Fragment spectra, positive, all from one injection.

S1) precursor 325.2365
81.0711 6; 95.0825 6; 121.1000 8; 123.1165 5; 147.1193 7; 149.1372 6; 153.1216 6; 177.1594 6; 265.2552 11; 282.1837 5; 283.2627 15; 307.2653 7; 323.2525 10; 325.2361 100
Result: Fragments with one fitting formula: 123.1165 C9H15+. Retention time: 8.6 min.

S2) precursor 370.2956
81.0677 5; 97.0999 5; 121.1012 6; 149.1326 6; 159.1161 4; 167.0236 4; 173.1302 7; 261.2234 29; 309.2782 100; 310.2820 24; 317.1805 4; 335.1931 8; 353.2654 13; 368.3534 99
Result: Ion formula probably C21H40NO4+. This scan alone may not settle the call. Retention time: 8.7 min.

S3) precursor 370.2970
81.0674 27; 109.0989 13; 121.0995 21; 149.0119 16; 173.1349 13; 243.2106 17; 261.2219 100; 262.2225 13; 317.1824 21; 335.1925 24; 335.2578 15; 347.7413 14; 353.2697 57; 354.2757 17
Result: Ion formula probably C21H40NO4+. This scan alone may not settle the call. Retention time: 8.6 min.

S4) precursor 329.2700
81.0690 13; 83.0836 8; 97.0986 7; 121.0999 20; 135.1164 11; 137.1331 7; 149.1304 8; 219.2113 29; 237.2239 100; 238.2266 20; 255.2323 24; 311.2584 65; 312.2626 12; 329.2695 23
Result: Ion formula C19H37O4+; adduct and structure open. This scan alone may not settle the call. Retention time: 8.7 min.

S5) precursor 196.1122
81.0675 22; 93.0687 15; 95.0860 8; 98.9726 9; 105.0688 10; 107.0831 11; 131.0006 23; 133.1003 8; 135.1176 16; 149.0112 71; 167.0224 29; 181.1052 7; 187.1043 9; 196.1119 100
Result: Unknown. Retention time: 8.6 min.

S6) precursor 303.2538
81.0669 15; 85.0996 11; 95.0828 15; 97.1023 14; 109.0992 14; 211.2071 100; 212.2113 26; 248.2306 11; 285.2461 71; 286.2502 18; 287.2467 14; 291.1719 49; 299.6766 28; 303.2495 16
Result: Ion formula C17H35O4+; adduct and structure open. This scan alone may not settle the call. Retention time: 8.6 min.

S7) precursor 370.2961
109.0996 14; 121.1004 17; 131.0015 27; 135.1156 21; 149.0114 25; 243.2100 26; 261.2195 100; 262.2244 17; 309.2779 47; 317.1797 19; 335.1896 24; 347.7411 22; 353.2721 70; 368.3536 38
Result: Ion C21H40NO4+, likely [M+NH4]+ of C21H36O4; structure open. Retention time: 8.6 min.

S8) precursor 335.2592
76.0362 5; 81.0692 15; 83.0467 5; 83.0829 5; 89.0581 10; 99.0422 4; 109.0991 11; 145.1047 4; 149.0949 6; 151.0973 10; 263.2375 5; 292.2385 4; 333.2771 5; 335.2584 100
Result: Ion formula C21H35O3+; adduct and structure open. Retention time: 8.6 min.

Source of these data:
Species: Mus musculus
Acquired on: maXis
Preparation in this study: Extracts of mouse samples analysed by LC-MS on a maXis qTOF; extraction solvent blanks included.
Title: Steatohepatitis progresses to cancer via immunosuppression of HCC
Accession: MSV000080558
